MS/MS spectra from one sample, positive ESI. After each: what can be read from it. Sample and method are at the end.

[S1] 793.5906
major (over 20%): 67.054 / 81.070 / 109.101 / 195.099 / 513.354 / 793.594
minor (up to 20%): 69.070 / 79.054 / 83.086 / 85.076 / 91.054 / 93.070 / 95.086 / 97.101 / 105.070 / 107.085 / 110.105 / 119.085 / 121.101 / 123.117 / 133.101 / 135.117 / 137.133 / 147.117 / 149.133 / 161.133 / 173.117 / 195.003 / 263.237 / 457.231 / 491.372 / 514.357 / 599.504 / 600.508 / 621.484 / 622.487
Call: Low-mass fragments fit 173.117 C9H17O3+, 161.133 C12H17+, 149.133 C11H17+, 147.117 C11H15+, 135.117 C10H15+, 133.101 C10H13+, 123.117 C9H15+, 119.085 C9H11+, 109.101 C8H13+, 107.085 C8H11+, 105.070 C8H9+, 97.101 C7H13+, 95.086 C7H11+, 93.070 C7H9+, 91.054 C7H7+, 85.076 C4H9N2+, 83.086 C6H11+, 81.070 C6H9+, 79.054 C6H7+, 69.070 C5H9+, 67.054 C5H7+. Formula: undetermined. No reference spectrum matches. tR 12.0 min.

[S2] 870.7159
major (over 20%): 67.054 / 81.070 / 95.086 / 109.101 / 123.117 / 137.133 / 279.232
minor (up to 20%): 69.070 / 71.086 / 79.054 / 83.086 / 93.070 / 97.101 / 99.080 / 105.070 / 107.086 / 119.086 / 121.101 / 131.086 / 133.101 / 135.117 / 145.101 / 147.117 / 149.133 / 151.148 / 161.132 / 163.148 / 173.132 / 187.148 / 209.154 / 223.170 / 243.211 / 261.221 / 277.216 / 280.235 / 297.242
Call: Low-mass fragments fit 173.132 C13H17+, 163.148 C12H19+, 161.132 C12H17+, 151.148 C11H19+, 149.133 C11H17+, 147.117 C11H15+, 145.101 C11H13+, 137.133 C10H17+, 135.117 C10H15+, 133.101 C10H13+, 131.086 C10H11+, 123.117 C9H15+, 119.086 C9H11+, 109.101 C8H13+, 107.086 C8H11+, 105.070 C8H9+, 99.080 C6H11O+, 97.101 C7H13+, 95.086 C7H11+, 93.070 C7H9+, 83.086 C6H11+, 81.070 C6H9+, 79.054 C6H7+, 71.086 C5H11+, 69.070 C5H9+, 67.054 C5H7+. Formula: undetermined. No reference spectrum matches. tR 12.0 min.

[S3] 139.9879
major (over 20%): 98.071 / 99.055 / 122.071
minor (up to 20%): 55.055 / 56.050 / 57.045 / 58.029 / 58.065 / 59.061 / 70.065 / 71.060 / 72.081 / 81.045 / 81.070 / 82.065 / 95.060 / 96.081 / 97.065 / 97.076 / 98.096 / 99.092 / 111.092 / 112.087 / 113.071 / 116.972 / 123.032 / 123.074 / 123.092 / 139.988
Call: Formula: undetermined. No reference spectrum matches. tR 12.0 min.

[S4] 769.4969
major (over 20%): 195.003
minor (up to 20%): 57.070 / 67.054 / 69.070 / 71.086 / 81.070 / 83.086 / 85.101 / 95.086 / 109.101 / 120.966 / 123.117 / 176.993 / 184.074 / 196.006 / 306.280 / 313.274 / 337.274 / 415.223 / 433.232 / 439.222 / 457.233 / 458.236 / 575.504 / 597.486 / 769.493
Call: Likely formula C40H75O10P ([M+Na]+, ion C40H75NaO10P+). Class: Glycerophospholipids. A better scan would help confirm this. tR 12.1 min.
Fragment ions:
- 769.493 C40H75NaO10P+ (precursor)
- 575.504 C37H67O4+
- 457.233 C21H39NaO7P+
- 433.232 C19H39NaO7P+
- 337.274 C21H37O3+
- 313.274 C19H37O3+
- 195.003 C3H9NaO6P+
- 176.993 C3H7NaO5P+
- 95.086 C7H11+
- 81.070 C6H9+
- 67.054 C5H7+
- 57.070 C4H9+

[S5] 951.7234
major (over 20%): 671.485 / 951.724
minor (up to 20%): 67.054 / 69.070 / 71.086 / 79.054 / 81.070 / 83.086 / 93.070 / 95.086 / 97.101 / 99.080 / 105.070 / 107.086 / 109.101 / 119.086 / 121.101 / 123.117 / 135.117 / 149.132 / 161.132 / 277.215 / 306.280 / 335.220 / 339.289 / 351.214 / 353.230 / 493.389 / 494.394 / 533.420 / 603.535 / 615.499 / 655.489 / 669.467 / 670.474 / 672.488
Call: Best ion formula, uncertain: C57H100NaO9+. tR 12.0 min.
Fragment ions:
- 951.724 C57H100NaO9+ (precursor)
- 671.485 C39H68NaO7+
- 655.489 C39H68NaO6+
- 615.499 C39H67O5+
- 533.420 C33H57O5+
- 493.389 C30H53O5+
- 353.230 C18H34NaO5+
- 351.214 C18H32NaO5+
- 339.289 C21H39O3+
- 335.220 C18H32NaO4+
- 277.215 C18H29O2+
- 161.132 C12H17+
- 149.132 C11H17+
- 135.117 C10H15+
- 123.117 C9H15+
- 119.086 C9H11+
- 109.101 C8H13+
- 107.086 C8H11+
- 105.070 C8H9+
- 99.080 C6H11O+
- 97.101 C7H13+
- 95.086 C7H11+
- 93.070 C7H9+
- 83.086 C6H11+
- 81.070 C6H9+
- 79.054 C6H7+
- 71.086 C5H11+
- 69.070 C5H9+
- 67.054 C5H7+

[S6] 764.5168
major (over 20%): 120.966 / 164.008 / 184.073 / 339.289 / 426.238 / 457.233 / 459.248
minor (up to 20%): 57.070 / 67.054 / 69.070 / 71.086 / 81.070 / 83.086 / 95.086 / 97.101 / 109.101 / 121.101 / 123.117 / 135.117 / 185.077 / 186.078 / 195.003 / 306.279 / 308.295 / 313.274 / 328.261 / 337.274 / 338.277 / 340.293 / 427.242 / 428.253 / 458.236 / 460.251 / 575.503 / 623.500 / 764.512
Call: Best ion formula, uncertain: C41H76NNaO8P+. tR 12.1 min.
Fragment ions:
- 764.512 C41H76NNaO8P+ (precursor)
- 623.500 C39H68NaO4+
- 459.248 C21H41NaO7P+
- 457.233 C21H39NaO7P+
- 428.253 C20H40NNaO5P+
- 426.238 C20H38NNaO5P+
- 339.289 C21H39O3+
- 337.274 C21H37O3+
- 328.261 C20H35NNaO+
- 313.274 C19H37O3+
- 308.295 C20H38NO+
- 306.279 C20H36NO+
- 195.003 C3H9NaO6P+
- 164.008 C2H8NNaO4P+
- 135.117 C10H15+
- 109.101 C8H13+
- 97.101 C7H13+
- 95.086 C7H11+
- 83.086 C6H11+
- 81.070 C6H9+
- 69.070 C5H9+
- 67.054 C5H7+
- 57.070 C4H9+

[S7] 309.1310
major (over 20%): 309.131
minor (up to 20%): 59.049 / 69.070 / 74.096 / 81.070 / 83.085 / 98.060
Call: Likely formula C14H22O6 ([M+Na]+, ion C14H22NaO6+). A better scan would help confirm this. tR 12.0 min.
Fragment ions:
- 309.131 C14H22NaO6+ (precursor)
- 83.085 C6H11+
- 81.070 C6H9+
- 69.070 C5H9+
- 59.049 C3H7O+

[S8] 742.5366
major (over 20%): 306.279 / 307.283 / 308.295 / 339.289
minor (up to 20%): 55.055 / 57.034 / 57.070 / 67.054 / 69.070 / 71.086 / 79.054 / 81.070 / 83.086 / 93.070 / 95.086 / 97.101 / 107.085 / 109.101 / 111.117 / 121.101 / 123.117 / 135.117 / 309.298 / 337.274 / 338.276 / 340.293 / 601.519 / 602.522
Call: Tentatively LNAPE 18:1/N-18:2, CCCCCC=CCC=CCCCCCCCC(=O)NCCOP(=O)(O)OCC(O)COC(=O)CCCCCCCC=CCCCCCCCC or a related isomer (C41H76NO8P, [M+H]+). Class: Glycerophospholipids. tR 12.0 min.
Fragment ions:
- 601.519 C39H69O4+
- 339.289 C21H39O3+
- 337.274 C21H37O3+
- 308.295 C20H38NO+
- 306.279 C20H36NO+
- 109.101 C8H13+
- 97.101 C7H13+
- 95.086 C7H11+
- 83.086 C6H11+
- 81.070 C6H9+
- 69.070 C5H9+
- 67.054 C5H7+
- 57.070 C4H9+
Chance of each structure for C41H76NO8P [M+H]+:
- LNAPE 18:1/N-18:2, CCCCCC=CCC=CCCCCCCCC(=O)NCCOP(=O)(O)OCC(O)COC(=O)CCCCCCCC=CCCCCCCCC, p=56%
- something else, p=44%

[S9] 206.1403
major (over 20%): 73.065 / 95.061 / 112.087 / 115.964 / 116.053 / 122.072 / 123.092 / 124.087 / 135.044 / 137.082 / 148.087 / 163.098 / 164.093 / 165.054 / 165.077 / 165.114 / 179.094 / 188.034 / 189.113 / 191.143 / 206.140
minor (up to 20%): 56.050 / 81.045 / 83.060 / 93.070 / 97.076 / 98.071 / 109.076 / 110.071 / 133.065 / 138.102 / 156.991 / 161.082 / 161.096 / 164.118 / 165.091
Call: Best ion formula, uncertain: C10H16N5+. Another ion of the same compound would help confirm this. tR 11.9 min.
Fragment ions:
- 206.140 C10H16N5+ (precursor)
- 189.113 C10H13N4+ (loss of NH3)
- 165.114 C8H13N4+ (loss of C2H3N)
- 164.118 C9H14N3+ (loss of CH2N2)
- 164.093 C7H10N5+ (loss of C3H6)
- 163.098 C8H11N4+ (loss of C2H5N)
- 161.082 C8H9N4+ (loss of C2H7N)
- 148.087 C8H10N3+ (loss of C2H6N2)
- 138.102 C7H12N3+ (loss of C3H4N2)
- 137.082 C6H9N4+ (loss of C4H7N)
- 124.087 C6H10N3+ (loss of C4H6N2)
- 123.092 C7H11N2+ (loss of C3H5N3)
- 122.072 C6H8N3+ (loss of C4H8N2)
- 112.087 C5H10N3+ (loss of C5H6N2)
- 110.071 C5H8N3+ (loss of C5H8N2)
- 109.076 C6H9N2+ (loss of C4H7N3)
- 98.071 C4H8N3+
- 97.076 C5H9N2+
- 95.061 C5H7N2+
- 93.070 C7H9+
- 83.060 C4H7N2+
- 81.045 C4H5N2+
- 56.050 C3H6N+

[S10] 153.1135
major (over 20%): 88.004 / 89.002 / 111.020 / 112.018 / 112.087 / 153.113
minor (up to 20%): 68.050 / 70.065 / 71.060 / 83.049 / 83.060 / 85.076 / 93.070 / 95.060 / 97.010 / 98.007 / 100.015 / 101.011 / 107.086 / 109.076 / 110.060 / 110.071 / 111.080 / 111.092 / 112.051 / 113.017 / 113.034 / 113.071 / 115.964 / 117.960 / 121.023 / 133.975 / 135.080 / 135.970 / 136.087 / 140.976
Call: Ion formula C7H13N4+; adduct and structure open. Some main peaks are unassigned, so the spectrum may be mixed. tR 12.0 min.

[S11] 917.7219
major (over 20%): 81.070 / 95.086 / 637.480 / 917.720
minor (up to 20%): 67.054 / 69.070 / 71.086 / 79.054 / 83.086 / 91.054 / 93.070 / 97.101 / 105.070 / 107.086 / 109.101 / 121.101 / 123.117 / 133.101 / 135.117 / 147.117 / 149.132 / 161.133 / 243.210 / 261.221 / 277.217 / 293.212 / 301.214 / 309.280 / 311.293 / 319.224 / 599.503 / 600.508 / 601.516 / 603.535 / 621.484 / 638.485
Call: Likely formula C57H98O7 ([M+Na]+, ion C57H98NaO7+). tR 11.9 min.
Fragment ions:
- 917.720 C57H98NaO7+ (precursor)
- 637.480 C39H66NaO5+
- 621.484 C39H66NaO4+
- 603.535 C39H71O4+
- 601.516 C37H70NaO4+
- 319.224 C18H32NaO3+
- 301.214 C18H30NaO2+
- 293.212 C18H29O3+
- 277.217 C18H29O2+
- 261.221 C18H29O+
- 243.210 C18H27+
- 161.133 C12H17+
- 149.132 C11H17+
- 147.117 C11H15+
- 135.117 C10H15+
- 133.101 C10H13+
- 123.117 C9H15+
- 109.101 C8H13+
- 107.086 C8H11+
- 105.070 C8H9+
- 97.101 C7H13+
- 95.086 C7H11+
- 93.070 C7H9+
- 91.054 C7H7+
- 83.086 C6H11+
- 81.070 C6H9+
- 79.054 C6H7+
- 71.086 C5H11+
- 69.070 C5H9+
- 67.054 C5H7+

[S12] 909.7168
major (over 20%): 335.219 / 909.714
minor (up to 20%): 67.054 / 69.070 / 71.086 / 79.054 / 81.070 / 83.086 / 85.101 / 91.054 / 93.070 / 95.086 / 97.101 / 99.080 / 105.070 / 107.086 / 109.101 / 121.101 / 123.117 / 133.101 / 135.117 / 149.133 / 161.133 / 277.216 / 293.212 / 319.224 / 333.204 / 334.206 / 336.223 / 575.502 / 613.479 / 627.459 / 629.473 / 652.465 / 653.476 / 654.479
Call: Best ion formula, uncertain: C55H98NaO8+. tR 11.9 min.
Fragment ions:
- 909.714 C55H98NaO8+ (precursor)
- 653.476 C39H66NaO6+
- 629.473 C37H66NaO6+
- 627.459 C37H64NaO6+
- 613.479 C37H66NaO5+
- 335.219 C18H32NaO4+
- 333.204 C18H30NaO4+
- 319.224 C18H32NaO3+
- 293.212 C18H29O3+
- 277.216 C18H29O2+
- 161.133 C12H17+
- 149.133 C11H17+
- 135.117 C10H15+
- 133.101 C10H13+
- 123.117 C9H15+
- 109.101 C8H13+
- 107.086 C8H11+
- 105.070 C8H9+
- 99.080 C6H11O+
- 97.101 C7H13+
- 95.086 C7H11+
- 93.070 C7H9+
- 91.054 C7H7+
- 85.101 C6H13+
- 83.086 C6H11+
- 81.070 C6H9+
- 79.054 C6H7+
- 71.086 C5H11+
- 69.070 C5H9+
- 67.054 C5H7+

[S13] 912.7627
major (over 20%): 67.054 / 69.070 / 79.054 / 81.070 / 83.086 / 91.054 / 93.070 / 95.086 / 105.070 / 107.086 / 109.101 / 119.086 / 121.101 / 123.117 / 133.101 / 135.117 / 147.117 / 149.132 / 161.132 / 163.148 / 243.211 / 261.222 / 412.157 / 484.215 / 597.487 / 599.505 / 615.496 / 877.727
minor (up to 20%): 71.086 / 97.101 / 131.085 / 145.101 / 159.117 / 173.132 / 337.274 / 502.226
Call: Best ion formula, uncertain: C57H102NO7+. tR 11.9 min.
Fragment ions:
- 877.727 C57H97O6+ (loss of H2O + NH3)
- 599.505 C39H67O4+
- 597.487 C39H65O4+
- 337.274 C21H37O3+
- 261.222 C18H29O+
- 243.211 C18H27+
- 173.132 C13H17+
- 163.148 C12H19+
- 161.132 C12H17+
- 159.117 C12H15+
- 149.132 C11H17+
- 147.117 C11H15+
- 145.101 C11H13+
- 135.117 C10H15+
- 133.101 C10H13+
- 131.085 C10H11+
- 123.117 C9H15+
- 119.086 C9H11+
- 109.101 C8H13+
- 107.086 C8H11+
- 105.070 C8H9+
- 97.101 C7H13+
- 95.086 C7H11+
- 93.070 C7H9+
- 91.054 C7H7+
- 83.086 C6H11+
- 81.070 C6H9+
- 79.054 C6H7+
- 71.086 C5H11+
- 69.070 C5H9+
- 67.054 C5H7+

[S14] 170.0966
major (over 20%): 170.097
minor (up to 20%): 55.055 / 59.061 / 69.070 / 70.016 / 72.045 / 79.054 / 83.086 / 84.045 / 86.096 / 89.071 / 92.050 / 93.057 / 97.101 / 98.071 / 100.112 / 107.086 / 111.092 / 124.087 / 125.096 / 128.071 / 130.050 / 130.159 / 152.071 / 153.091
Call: Ion formula C12H12N+; adduct and structure open. tR 12.1 min.

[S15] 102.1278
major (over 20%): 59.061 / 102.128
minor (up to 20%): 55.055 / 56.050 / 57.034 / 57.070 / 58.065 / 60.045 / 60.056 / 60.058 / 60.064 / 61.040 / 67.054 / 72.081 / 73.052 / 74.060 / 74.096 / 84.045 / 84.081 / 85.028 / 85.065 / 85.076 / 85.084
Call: Ion formula C6H16N+; adduct and structure open. tR 12.0 min.

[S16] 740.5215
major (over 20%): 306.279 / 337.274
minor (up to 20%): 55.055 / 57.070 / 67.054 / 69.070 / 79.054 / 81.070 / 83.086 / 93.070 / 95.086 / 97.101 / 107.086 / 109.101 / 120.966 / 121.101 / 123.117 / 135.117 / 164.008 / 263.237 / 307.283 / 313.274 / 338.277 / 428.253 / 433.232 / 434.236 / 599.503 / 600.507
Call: Likely formula C41H74NO8P ([M+H]+, ion C41H75NO8P+). Class: Glycerophospholipids. tR 12.1 min.
Fragment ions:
- 599.503 C39H67O4+
- 337.274 C21H37O3+
- 313.274 C19H37O3+
- 306.279 C20H36NO+
- 123.117 C9H15+
- 109.101 C8H13+
- 95.086 C7H11+
- 83.086 C6H11+
- 81.070 C6H9+
- 69.070 C5H9+
- 67.054 C5H7+
Chance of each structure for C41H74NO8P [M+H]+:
- LNAPE 18:2/N-18:2, CCCCCC=CCC=CCCCCCCCC(=O)NCCOP(=O)(O)OCC(O)COC(=O)CCCCCCCC=CCC=CCCCCC, p=30%
- something else, p=70%

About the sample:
Organism: Alternaria
Instrument: Q Exactive
Extract: ethyl acetate
Material: fungal culture extract
Method: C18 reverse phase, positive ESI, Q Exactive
Time: 3 weeks
Study: Chemical and Genetic Fungal Diversity
